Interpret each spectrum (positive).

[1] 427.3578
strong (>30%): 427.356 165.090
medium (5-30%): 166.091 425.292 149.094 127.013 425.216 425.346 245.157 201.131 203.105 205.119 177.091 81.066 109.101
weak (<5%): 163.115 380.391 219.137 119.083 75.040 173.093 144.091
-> Likely formula C29H46O2 ([M+H]+, ion C29H47O2+). A better scan would help confirm this. Estimated probability 0.83. RT = 10.2 min.
Possible structures for C29H46O2 [M+H]+ (probability): CC(C)=CCCC(C)=CCCC(C)CCCC1(C)CCc2c(C)c(O)c(C)c(C)c2O1 35%; Cc1c(C)c2c(c(C)c1O)CCC(C)(CCCC(C)CC=CC(C)C=CCC(C)C)O2 10%; C=CC(C(C)CCC=C(C)CCCC(C)C)C1(C)CCc2c(C)c(O)c(C)c(C)c2O1 9%; not listed 46%
Annotated peaks: 427.356 C29H47O2+ (precursor); 219.137 C14H19O2+; 203.105 C13H15O2+; 177.091 C11H13O2+; 165.090 C10H13O2+; 109.101 C8H13+

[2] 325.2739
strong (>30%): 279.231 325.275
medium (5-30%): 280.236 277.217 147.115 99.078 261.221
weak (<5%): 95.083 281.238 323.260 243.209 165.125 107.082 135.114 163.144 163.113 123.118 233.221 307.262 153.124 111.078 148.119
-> Likely formula C20H36O3 ([M+H]+, ion C20H37O3+). A better scan would help confirm this. Estimated probability 0.86. RT = 10.1 min.
Annotated peaks: 325.275 C20H37O3+ (precursor); 279.231 C18H31O2+ (loss of C2H6O); 261.221 C18H29O+ (loss of C2H8O2); 243.209 C18H27+ (loss of C2H10O3)

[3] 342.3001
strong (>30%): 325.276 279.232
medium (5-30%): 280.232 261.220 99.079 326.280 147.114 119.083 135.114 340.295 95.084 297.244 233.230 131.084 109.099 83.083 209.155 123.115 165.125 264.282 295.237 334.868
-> Ion formula C20H40NO3+; adduct and structure open. A better scan would help confirm this. RT = 10.2 min

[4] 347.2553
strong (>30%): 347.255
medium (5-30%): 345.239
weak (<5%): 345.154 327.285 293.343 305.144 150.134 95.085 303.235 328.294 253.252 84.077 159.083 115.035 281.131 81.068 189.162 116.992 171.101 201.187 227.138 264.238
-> Ion formula probably C20H36NaO3+. A better scan would help confirm this. RT = 10.1 min

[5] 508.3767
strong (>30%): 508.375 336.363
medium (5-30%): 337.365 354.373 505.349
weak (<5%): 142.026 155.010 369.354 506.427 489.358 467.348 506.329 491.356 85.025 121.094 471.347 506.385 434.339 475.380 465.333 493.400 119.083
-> Ion formula probably C26H55NO6P+. A better scan would help confirm this. RT = 10.2 min

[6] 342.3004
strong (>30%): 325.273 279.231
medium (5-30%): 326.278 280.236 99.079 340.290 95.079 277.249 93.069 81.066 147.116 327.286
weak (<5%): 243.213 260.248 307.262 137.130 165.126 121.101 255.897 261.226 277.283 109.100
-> Tentatively the lipid FA 18:2;O ethyl ester (C20H36O3, [M+NH4]+). Estimated probability 0.58. RT = 10.2 min.
Annotated peaks: 325.273 C20H37O3+ (loss of NH3); 307.262 C20H35O2+ (loss of H2O + NH3); 279.231 C18H31O2+ (loss of C2H9NO); 165.126 C11H17O+; 147.116 C11H15+; 93.069 C7H9+

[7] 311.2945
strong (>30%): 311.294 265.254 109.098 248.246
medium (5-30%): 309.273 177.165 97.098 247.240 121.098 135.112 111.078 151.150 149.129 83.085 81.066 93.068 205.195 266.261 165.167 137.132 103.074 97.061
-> Ion formula C20H39O2+; adduct and structure open. Much of the strong signal is not assigned to this ion. RT = 10.3 min

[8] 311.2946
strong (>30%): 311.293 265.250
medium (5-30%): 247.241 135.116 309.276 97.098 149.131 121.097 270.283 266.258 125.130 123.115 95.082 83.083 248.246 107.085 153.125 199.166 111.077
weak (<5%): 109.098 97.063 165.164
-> Ion formula C20H39O2+; adduct and structure open. A better scan would help confirm this. RT = 10.3 min

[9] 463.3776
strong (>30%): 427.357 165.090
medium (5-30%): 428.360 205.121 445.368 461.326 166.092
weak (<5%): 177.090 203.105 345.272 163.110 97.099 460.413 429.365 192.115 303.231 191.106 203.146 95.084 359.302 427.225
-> Tentatively Cc1c(C)c2c(c(C)c1O)CCC(C)(CCCC(C)CCCC(C)(O)CCCC(C)(C)O)O2 or a related isomer (C29H50O4, [M+H]+). Class: Prenol lipids. Estimated probability 0.51. RT = 10.2 min.
Possible structures for C29H50O4 [M+H]+ (probability): Cc1c(C)c2c(c(C)c1O)CCC(C)(CCCC(C)CCCC(C)(O)CCCC(C)(C)O)O2 37%; CC1=C(C)C(=O)C(CCC(C)(O)CCCC(C)CCCC(C)CCCC(C)(C)O)=C(C)C1=O 10%; Cc1c(C)c2c(c(C)c1O)CCC(C)(CCCC(C)CC(O)CC(C)CCCC(C)(C)O)O2 9%; Cc1c(C)c2c(c(C)c1O)CC(O)C(C)(CCCC(C)CCCC(C)CCCC(C)CO)O2 (in silico) 4%; not listed 40%
Annotated peaks: 427.357 C29H47O2+ (loss of 2 H2O); 205.121 C13H17O2+; 203.105 C13H15O2+; 177.090 C11H13O2+; 165.090 C10H13O2+

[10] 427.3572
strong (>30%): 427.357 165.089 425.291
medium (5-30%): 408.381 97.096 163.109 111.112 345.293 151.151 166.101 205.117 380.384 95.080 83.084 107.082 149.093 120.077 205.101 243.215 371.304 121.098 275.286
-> Ion formula probably C29H47O2+. Much of the strong signal is not assigned to this ion. RT = 10.2 min

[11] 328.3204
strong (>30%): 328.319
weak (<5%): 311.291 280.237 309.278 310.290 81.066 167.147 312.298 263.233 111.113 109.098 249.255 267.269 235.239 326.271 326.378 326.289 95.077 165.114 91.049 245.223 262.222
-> Ion formula probably C20H42NO2+. RT = 10.1 min

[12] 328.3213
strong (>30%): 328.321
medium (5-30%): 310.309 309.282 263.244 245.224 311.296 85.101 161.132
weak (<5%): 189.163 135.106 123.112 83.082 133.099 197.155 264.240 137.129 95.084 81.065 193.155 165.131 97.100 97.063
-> Neutral losses: H2O to 310.309. Small ions: 85.101 C6H13+. RT = 10.0 min

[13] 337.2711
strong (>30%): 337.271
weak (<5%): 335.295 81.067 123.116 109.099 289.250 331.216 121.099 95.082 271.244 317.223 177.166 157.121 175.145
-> Ion formula probably C19H38NaO3+. Possibly formed in the source. Estimated probability 0.64. RT = 10.3 min.
Annotated peaks: 337.271 C19H38NaO3+ (precursor); 289.250 C18H34NaO+ (loss of CH4O2); 157.121 C9H17O2+; 123.116 C9H15+

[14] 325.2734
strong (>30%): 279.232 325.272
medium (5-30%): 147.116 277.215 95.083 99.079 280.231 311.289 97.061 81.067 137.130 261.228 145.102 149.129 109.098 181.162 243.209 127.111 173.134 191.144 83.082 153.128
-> Likely formula C20H36O3 ([M+H]+, ion C20H37O3+). RT = 10.1 min

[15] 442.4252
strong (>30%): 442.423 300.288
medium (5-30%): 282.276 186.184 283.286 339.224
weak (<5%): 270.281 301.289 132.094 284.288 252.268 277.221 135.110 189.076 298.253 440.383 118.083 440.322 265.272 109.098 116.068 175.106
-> Ion formula probably C27H56NO3+. Estimated probability 0.80. RT = 10.0 min.
Annotated peaks: 442.423 C27H56NO3+ (precursor); 300.288 C18H38NO2+; 252.268 C17H34N+; 186.184 C11H24NO+

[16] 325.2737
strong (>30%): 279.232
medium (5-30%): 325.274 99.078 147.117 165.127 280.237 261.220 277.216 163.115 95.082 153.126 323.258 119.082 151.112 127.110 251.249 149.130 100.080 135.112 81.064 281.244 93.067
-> Ion formula C20H37O3+; adduct and structure open. A better scan would help confirm this. RT = 10.1 min

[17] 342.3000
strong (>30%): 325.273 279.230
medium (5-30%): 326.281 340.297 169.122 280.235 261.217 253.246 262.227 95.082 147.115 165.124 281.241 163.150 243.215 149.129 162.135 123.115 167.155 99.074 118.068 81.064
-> Ion formula C20H40NO3+; adduct and structure open. A better scan would help confirm this. Estimated probability 0.96. RT = 10.2 min.
Annotated peaks: 325.273 C20H37O3+ (loss of NH3); 279.230 C18H31O2+ (loss of C2H9NO); 169.122 C10H17O2+

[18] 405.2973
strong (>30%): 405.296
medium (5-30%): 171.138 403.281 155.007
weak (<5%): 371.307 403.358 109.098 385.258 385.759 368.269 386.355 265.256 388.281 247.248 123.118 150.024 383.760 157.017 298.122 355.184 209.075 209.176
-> Neutral losses: H2S to 371.307. Small ions: 171.138 C10H19O2+. RT = 10.1 min

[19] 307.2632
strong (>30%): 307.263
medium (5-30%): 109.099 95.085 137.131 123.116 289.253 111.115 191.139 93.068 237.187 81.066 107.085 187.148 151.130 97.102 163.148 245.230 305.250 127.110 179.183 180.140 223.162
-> Ion formula C20H35O2+; adduct and structure open. RT = 10.2 min

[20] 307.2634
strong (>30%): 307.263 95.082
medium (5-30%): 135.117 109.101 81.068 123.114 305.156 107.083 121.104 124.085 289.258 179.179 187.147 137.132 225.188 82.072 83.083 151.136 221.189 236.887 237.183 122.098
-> Ion formula C20H35O2+; adduct and structure open. RT = 10.2 min

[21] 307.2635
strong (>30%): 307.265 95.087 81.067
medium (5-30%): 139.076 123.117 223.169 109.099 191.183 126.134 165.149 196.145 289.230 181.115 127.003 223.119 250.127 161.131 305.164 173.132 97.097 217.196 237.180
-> Small ions: 161.131 C12H17+. RT = 10.2 min

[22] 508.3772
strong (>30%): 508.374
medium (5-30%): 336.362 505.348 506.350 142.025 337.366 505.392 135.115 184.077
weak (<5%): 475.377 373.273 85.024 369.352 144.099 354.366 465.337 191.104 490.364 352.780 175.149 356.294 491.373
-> Ion formula C26H55NO6P+; adduct and structure open. A better scan would help confirm this. RT = 10.2 min

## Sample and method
Source: Mus musculus
Instrument: maXis
Preparation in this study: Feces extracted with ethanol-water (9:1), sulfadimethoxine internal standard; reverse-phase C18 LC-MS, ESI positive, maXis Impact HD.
Sample metadata: strain: C57Bl/6; health: NASH, HCC, no IgA; extract: ethanol-water (9:1); time: 11 months; antibiotics: none; material: feces; method: reverse phase C18, ESI positive, maXis Impact HD; treatment: high-fat diet; genotype: Iga knockout
Study: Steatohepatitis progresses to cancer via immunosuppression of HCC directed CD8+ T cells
